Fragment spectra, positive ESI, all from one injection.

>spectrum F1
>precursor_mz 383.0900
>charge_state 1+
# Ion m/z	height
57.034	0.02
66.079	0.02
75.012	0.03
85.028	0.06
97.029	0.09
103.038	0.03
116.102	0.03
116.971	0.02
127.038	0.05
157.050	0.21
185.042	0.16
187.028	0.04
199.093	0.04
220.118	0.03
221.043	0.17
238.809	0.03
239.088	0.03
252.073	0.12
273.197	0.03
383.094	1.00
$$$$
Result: Candidate ion formulas, none certain: C16H19N2O7S+ 0.55. Top candidate: [M+H]+ of C16H18N2O7S. Under C16H19N2O7S+: peaks explained: 221.043 C15H9S+, 187.028 C4H11O6S+, 185.042 C12H9S+, 157.050 C7H9O4+, 127.038 C6H7O3+, 103.038 C4H7O3+, 97.029 C5H5O2+, 85.028 C4H5O2+, 57.034 C3H5O+. tR 41 s.

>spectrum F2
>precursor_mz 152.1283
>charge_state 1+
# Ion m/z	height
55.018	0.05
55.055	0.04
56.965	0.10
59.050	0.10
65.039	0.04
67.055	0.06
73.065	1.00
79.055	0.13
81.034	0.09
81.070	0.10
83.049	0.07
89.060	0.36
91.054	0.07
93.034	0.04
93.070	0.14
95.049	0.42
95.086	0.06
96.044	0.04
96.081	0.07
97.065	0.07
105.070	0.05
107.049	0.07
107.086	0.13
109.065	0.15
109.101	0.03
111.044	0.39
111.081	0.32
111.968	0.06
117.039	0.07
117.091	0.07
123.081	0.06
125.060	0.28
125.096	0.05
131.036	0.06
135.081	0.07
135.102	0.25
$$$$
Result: [M+NH4]+ of C6H14O3; best candidate, uncertain: 2-(2-Ethoxyethoxy)ethanol, CCOCCOCCO. tR 43 s.

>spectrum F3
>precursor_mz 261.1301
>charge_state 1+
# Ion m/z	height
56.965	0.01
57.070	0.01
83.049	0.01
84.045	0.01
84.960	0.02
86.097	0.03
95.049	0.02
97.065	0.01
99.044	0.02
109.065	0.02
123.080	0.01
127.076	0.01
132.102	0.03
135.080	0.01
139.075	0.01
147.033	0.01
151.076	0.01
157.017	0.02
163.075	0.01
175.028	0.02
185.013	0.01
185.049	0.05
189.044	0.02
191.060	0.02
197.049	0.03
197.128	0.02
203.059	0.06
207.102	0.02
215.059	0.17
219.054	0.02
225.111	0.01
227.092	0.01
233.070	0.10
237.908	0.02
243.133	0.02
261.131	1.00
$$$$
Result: Fragments with one fitting formula: 57.070 C4H9+. tR 43 s.

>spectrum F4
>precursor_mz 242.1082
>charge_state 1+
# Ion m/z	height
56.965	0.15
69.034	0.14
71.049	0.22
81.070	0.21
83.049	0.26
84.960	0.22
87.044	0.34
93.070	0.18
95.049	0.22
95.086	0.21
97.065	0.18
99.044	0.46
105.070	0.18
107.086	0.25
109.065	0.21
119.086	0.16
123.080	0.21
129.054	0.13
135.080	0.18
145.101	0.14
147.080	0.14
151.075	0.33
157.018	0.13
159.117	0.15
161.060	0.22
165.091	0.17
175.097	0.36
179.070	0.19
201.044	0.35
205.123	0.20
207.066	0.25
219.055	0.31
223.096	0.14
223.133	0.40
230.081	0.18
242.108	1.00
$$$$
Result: Not annotated. tR 43 s.

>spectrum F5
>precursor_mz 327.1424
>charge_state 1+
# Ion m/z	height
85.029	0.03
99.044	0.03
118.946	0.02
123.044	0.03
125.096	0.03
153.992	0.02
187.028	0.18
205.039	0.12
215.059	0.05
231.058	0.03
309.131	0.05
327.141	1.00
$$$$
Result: Precursor loses H2O to 309.131. Fragments with one fitting formula: 85.029 C4H5O2+. tR 44 s.

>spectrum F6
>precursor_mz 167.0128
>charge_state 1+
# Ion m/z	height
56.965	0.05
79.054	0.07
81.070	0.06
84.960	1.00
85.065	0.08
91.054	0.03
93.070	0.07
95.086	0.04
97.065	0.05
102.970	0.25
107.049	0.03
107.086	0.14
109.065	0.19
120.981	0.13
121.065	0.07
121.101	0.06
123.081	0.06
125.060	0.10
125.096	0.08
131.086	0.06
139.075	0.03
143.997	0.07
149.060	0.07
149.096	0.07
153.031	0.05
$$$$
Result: Probably not a sample metabolite as such: calcium adduct ion, CaC5H7N2O2+. Estimated probability 0.54. tR 45 s.

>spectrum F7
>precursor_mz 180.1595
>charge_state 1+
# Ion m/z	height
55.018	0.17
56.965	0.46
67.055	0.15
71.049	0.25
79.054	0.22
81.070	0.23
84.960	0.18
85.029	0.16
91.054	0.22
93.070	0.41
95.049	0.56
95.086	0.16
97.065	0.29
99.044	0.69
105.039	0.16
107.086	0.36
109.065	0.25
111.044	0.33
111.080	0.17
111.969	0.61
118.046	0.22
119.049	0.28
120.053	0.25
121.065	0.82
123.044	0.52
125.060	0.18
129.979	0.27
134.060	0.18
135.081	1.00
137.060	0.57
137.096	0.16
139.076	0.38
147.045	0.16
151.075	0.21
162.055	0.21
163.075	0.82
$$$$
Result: Best ion formula, uncertain: C8H22NO3+. Another ion of the same compound would help confirm this. Some main peaks are unassigned, so the spectrum may be mixed. tR 46 s.

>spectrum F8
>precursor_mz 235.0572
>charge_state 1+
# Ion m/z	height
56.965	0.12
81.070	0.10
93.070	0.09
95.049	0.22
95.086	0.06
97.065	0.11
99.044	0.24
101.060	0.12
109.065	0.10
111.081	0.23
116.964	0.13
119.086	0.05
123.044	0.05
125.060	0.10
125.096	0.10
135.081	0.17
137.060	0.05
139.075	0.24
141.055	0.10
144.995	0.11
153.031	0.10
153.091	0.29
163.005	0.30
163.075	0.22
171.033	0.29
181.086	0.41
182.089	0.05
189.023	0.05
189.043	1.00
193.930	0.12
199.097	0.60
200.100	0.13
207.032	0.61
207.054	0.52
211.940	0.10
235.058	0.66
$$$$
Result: Best ion formula, uncertain: C10H12NaO5+. A better scan would help confirm this. Some main peaks are unassigned, so the spectrum may be mixed. tR 46 s.

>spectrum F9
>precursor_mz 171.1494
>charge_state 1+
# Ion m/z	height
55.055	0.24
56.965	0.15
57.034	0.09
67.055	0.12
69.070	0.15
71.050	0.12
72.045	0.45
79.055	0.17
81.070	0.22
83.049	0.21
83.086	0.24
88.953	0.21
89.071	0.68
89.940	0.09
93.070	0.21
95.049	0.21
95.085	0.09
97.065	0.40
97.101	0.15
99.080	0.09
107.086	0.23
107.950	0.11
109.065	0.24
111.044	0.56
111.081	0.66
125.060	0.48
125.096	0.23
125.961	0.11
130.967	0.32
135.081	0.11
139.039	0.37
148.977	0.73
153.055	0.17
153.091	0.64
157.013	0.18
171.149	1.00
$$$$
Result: C9H19N2O+; most likely C9H18N2O as [M+H]+. No structure assigned. A better scan would help confirm this. Estimated probability 0.92. tR 47 s.
Chance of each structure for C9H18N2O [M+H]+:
  3-Cyclohexyl-1,1-dimethylurea, CN(C)C(=O)NC1CCCCC1: 0.11
  other: 0.89
Peaks:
  55.055 = C4H7+
  57.034 = C3H5O+
  67.055 = C5H7+
  69.070 = C5H9+
  71.050 = C4H7O+
  72.045 = C3H6NO+ (loss of C6H13N)
  79.055 = C6H7+ (loss of C3H12N2O)
  81.070 = C6H9+ (loss of C3H10N2O)
  83.049 = C5H7O+ (loss of C4H12N2)
  83.086 = C6H11+ (loss of C3H8N2O)
  89.071 = C3H9N2O+ (loss of C6H10)
  93.070 = C7H9+ (loss of C2H10N2O)
  95.085 = C7H11+ (loss of C2H8N2O)
  97.065 = C6H9O+ (loss of C3H10N2)
  97.101 = C7H13+ (loss of C2H6N2O)
  99.080 = C6H11O+ (loss of C3H8N2)
  107.086 = C8H11+ (loss of CH8N2O)
  111.081 = C7H11O+ (loss of C2H8N2)
  171.149 = C9H19N2O+ (precursor)

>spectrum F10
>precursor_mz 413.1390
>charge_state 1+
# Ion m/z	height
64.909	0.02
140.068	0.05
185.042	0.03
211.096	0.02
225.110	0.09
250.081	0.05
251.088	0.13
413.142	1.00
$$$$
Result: C17H26NaO10+; most likely C17H26O10 as [M+Na]+. No structure assigned. Estimated probability 0.82. tR 47 s.
Chance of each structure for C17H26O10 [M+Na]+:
  COc1cc(CC(O)CO)cc(OC)c1OC1OC(CO)C(O)C(O)C1O: 0.51
  other: 0.49
Peaks:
  185.042 = C6H10NaO5+
  211.096 = C11H15O4+
  225.110 = C10H18NaO4+
  250.081 = C11H15NaO5+•
  251.088 = C11H16NaO5+
  413.142 = C17H26NaO10+ (precursor)

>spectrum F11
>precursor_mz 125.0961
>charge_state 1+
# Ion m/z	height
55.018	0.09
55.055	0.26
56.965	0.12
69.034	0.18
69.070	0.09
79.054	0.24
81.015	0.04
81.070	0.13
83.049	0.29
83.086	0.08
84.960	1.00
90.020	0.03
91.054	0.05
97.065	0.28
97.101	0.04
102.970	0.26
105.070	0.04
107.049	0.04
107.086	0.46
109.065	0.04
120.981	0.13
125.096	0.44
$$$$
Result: C8H13O+; most likely C8H12O as [M+H]+. No structure assigned. Estimated probability 0.84. tR 48 s.
Peaks:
  55.018 = C3H3O+ (loss of C5H10)
  55.055 = C4H7+ (loss of C4H6O)
  69.034 = C4H5O+ (loss of C4H8)
  69.070 = C5H9+ (loss of C3H4O)
  79.054 = C6H7+ (loss of C2H6O)
  81.070 = C6H9+ (loss of C2H4O)
  83.049 = C5H7O+ (loss of C3H6)
  83.086 = C6H11+ (loss of C2H2O)
  91.054 = C7H7+ (loss of CH6O)
  97.065 = C6H9O+ (loss of C2H4)
  97.101 = C7H13+ (loss of CO)
  107.086 = C8H11+ (loss of H2O)

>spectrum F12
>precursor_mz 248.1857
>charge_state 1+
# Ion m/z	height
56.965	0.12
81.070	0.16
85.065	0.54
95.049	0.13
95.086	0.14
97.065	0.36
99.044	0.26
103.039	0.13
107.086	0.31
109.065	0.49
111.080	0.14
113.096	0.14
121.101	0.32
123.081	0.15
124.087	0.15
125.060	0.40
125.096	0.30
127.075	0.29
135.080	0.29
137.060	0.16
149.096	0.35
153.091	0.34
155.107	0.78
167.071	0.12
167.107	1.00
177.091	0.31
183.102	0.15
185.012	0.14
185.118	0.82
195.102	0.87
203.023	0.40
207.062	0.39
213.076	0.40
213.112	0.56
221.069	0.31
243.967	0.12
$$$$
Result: C12H26NO4+; most likely C12H22O4 as [M+NH4]+. No structure assigned. Estimated probability 0.88. tR 48 s.
Peaks:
  81.070 = C6H9+
  85.065 = C5H9O+
  95.049 = C6H7O+
  95.086 = C7H11+
  97.065 = C6H9O+
  99.044 = C5H7O2+
  103.039 = C4H7O3+
  107.086 = C8H11+
  109.065 = C7H9O+
  111.080 = C7H11O+
  113.096 = C7H13O+
  125.060 = C7H9O2+
  127.075 = C7H11O2+
  153.091 = C9H13O2+ (loss of C3H13NO2)
  155.107 = C9H15O2+ (loss of C3H11NO2)
  167.107 = C10H15O2+ (loss of C2H11NO2)
  185.118 = C10H17O3+ (loss of C2H9NO)

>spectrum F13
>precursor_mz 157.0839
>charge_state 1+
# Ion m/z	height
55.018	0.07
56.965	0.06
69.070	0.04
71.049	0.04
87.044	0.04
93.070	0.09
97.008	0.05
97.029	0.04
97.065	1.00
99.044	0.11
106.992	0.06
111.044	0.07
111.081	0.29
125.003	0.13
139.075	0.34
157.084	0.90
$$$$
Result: Best ion formula, uncertain: C6H14NaO3+. A better scan would help confirm this. Estimated probability 0.77. tR 49 s.
Peaks:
  55.018 = C3H3O+
  69.070 = C5H9+ (loss of CH5NaO3)
  87.044 = C4H7O2+ (loss of C2H7NaO)
  97.065 = C6H9O+ (loss of H5NaO2)
  157.084 = C6H14NaO3+ (precursor)

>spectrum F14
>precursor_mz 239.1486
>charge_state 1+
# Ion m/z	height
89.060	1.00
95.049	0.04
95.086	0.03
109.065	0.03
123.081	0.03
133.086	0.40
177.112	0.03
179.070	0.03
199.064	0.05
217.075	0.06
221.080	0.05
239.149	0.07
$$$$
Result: Likely pentaethylene glycol, OCCOCCOCCOCCOCCO (C10H22O6, [M+H]+). Estimated probability 0.86. tR 51 s.
Chance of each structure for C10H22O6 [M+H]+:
  pentaethylene glycol, OCCOCCOCCOCCOCCO: 0.86
  other: 0.14
Peaks:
  89.060 = C4H9O2+
  95.049 = C6H7O+
  239.149 = C10H23O6+ (precursor)

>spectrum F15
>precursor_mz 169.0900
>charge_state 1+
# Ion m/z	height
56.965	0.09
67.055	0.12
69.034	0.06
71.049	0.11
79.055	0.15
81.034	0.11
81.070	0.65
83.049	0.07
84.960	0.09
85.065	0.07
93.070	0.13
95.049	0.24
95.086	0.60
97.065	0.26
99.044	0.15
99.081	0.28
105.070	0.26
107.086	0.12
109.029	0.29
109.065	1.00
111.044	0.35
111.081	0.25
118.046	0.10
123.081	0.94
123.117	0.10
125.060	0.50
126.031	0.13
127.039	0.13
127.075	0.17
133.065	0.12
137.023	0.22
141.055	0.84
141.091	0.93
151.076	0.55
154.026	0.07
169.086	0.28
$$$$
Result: Fragments with one fitting formula: 123.117 C9H15+. tR 52 s.

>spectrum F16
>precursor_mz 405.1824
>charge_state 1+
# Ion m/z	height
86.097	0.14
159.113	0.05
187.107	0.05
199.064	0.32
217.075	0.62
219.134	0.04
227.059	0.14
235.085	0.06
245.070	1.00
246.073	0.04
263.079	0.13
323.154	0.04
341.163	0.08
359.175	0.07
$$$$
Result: Fragments with one fitting formula: 86.097 C5H12N+. Candidate ion formulas, none certain: C21H26FN2O5+ 0.43. tR 52 s.

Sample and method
Species: Homo sapiens
MS platform: Q Exactive
Run details: method: C18 positive ESI, Q Exactive; clinical group: healthy; material: oral cavity; extract: ethanol-water (9:1)
Study: Amerindians UrbanizationGradient
Accession: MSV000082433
